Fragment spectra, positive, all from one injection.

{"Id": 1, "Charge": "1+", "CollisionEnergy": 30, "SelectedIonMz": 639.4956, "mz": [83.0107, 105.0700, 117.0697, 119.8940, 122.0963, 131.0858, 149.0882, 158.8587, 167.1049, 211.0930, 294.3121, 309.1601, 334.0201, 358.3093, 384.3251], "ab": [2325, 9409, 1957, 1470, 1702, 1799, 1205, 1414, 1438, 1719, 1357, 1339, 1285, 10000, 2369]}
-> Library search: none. No formula scored well. Small ions: 131.0858 C10H11+, 122.0963 C8H12N+, 117.0697 C9H9+, 105.0700 C8H9+. Retention 950 s.

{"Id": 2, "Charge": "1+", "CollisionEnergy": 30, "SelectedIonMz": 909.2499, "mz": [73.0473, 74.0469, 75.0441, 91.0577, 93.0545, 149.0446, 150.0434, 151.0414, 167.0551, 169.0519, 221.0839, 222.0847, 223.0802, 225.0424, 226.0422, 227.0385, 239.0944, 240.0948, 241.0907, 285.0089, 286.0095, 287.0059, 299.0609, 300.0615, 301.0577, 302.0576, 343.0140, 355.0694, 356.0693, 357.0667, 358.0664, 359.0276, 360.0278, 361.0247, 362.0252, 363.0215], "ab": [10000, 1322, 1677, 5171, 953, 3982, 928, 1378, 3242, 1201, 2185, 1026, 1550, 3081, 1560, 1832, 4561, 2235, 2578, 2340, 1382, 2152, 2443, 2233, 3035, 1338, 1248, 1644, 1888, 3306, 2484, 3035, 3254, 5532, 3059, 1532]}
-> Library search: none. No formula scored well. Small ions: 149.0446 C5H9O5+, 93.0545 C3H9O3+, 75.0441 C3H7O2+. Retention 949 s.

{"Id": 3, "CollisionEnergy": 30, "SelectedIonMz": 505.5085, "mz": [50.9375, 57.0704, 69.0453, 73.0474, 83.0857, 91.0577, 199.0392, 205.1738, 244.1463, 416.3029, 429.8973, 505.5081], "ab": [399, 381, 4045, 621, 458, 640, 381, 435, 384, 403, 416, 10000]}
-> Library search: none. Candidate ion formulas, none certain: C33H65N2O+, score 0.49. Small ions: 83.0857 C6H11+, 69.0453 C3H5N2+, 57.0704 C4H9+. Retention 945 s.

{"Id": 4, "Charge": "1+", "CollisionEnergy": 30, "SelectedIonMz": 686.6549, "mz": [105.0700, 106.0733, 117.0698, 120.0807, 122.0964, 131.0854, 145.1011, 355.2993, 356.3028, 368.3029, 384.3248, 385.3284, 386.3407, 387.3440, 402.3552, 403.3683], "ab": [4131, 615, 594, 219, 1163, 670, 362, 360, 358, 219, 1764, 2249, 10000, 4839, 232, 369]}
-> Best ion formula, uncertain: C44H84N3O2+. Another ion of the same compound would help confirm this. Retention 949 s.

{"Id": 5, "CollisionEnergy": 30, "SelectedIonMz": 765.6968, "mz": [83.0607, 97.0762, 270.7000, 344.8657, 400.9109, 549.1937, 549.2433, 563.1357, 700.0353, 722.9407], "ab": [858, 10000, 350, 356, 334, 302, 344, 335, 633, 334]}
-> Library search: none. No formula scored well. Small ions: 97.0762 C5H9N2+, 83.0607 C4H7N2+. Retention 948 s.

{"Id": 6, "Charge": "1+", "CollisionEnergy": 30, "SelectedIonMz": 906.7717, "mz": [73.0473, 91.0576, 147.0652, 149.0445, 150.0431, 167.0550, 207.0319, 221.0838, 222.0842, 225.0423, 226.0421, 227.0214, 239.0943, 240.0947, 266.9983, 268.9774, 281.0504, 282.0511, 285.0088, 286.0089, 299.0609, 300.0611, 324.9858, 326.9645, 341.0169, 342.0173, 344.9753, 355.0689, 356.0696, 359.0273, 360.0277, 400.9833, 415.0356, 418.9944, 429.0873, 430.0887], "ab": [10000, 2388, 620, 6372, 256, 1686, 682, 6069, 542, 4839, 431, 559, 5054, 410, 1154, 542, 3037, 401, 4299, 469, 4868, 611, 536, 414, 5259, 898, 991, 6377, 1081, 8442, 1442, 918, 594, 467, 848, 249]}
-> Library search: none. No formula scored well. Small ions: 149.0445 C5H9O5+, 147.0652 C6H11O4+. The spectrum may be mixed. Retention 947 s.

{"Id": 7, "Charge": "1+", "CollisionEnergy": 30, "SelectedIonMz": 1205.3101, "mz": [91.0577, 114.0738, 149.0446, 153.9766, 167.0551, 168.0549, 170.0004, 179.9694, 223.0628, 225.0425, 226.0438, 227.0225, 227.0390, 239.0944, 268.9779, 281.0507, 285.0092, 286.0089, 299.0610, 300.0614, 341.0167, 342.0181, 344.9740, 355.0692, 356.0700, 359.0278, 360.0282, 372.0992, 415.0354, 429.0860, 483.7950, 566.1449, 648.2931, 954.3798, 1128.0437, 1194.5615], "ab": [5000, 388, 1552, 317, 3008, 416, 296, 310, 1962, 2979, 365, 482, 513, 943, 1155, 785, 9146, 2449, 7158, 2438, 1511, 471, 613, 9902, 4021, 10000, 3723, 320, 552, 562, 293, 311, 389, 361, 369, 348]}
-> Reads as siloxane background ion. Confidence 0.95. Retention 945 s.

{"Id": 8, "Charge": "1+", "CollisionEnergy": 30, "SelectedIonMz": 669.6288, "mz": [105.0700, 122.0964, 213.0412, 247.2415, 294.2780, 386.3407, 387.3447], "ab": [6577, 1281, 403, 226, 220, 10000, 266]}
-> Best ion formula, uncertain: C44H81N2O2+. Retention 947 s.

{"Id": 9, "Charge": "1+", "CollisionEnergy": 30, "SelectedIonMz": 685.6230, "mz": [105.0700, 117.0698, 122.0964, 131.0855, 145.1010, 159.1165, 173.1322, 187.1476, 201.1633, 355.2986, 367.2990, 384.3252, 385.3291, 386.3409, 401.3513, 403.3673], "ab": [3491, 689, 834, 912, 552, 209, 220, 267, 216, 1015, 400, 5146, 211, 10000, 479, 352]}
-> Best ion formula, uncertain: C44H81N2O3+. Retention 951 s.

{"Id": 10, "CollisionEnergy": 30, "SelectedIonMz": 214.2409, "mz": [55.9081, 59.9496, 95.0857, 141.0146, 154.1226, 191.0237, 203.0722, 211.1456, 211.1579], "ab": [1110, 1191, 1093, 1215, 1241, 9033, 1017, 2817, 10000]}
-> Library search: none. No formula scored well. Retention 949 s.

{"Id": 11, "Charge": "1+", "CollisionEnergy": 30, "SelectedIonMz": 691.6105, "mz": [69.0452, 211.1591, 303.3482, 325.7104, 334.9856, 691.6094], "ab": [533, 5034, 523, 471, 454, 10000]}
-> Best ion formula, uncertain: C44H80N2NaO2+. Another ion of the same compound would help confirm this. Retention 946 s.

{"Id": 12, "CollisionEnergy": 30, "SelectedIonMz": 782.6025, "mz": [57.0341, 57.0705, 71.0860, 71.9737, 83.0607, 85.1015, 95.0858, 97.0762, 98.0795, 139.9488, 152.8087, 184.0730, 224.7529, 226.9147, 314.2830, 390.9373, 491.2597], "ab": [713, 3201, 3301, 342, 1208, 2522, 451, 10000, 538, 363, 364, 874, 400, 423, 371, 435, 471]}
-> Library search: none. No formula scored well. Small ions: 97.0762 C5H9N2+, 85.1015 C6H13+, 83.0607 C4H7N2+, 71.0860 C5H11+. Retention 948 s.

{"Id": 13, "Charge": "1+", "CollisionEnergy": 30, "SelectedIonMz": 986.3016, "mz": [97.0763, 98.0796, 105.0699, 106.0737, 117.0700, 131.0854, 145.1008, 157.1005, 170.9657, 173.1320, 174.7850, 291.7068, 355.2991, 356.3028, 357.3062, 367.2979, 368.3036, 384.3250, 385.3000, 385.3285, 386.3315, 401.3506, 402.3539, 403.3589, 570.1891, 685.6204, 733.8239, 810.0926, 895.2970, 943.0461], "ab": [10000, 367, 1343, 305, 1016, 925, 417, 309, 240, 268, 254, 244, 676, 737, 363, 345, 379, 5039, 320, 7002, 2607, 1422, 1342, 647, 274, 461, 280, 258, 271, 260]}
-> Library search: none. No formula scored well. Small ions: 131.0854 C10H11+, 117.0700 C9H9+, 105.0699 C8H9+, 97.0763 C5H9N2+. The spectrum may be mixed. Retention 951 s.

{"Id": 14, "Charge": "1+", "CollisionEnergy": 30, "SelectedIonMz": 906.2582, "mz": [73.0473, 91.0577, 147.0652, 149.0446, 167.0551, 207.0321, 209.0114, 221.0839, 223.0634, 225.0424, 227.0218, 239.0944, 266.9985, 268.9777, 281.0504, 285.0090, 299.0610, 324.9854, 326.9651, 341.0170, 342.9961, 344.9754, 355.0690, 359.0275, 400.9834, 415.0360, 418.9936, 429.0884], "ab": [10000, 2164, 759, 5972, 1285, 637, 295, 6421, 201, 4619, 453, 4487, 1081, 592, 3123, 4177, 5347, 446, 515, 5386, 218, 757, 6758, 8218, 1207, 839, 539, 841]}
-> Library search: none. No formula scored well. Small ions: 149.0446 C5H9O5+, 147.0652 C6H11O4+. Retention 946 s.

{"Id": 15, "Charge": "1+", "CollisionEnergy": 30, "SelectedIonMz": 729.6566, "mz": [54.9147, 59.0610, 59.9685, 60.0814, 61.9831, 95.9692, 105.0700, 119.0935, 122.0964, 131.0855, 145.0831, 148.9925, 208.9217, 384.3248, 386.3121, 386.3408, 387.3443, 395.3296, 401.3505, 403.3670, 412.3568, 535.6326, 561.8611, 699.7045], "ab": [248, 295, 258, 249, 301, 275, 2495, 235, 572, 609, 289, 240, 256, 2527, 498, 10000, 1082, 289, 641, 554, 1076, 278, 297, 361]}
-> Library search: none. No formula scored well. Small ions: 131.0855 C10H11+, 122.0964 C8H12N+, 105.0700 C8H9+. Retention 950 s.

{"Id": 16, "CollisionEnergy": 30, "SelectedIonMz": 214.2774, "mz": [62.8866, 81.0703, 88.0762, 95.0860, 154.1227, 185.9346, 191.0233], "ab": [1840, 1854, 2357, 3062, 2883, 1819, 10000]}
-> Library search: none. No formula scored well. Retention 946 s.

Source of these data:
Acquired on: Thermo Q Exactive HF-X Orbitrap
Study design: Lipidomics of plasma lipoprotein fractions separated by size exclusion chromatography from transgenic mice carrying human PNPLA3 I148M or wild-type PNPLA3. The aim is to compare triglyceride abundance across VLDL fractions to assess VLDL secretion differences.
Method: reversed phase C30, polarity switching
Run type: pooled QC
Run details: sample source: Plasma VLDL Fraction; chromatography: Reversed phase; Thermo Accucore C30 (150 x 2.1 mm, 2.6 µm); material: Blood (plasma)
Study: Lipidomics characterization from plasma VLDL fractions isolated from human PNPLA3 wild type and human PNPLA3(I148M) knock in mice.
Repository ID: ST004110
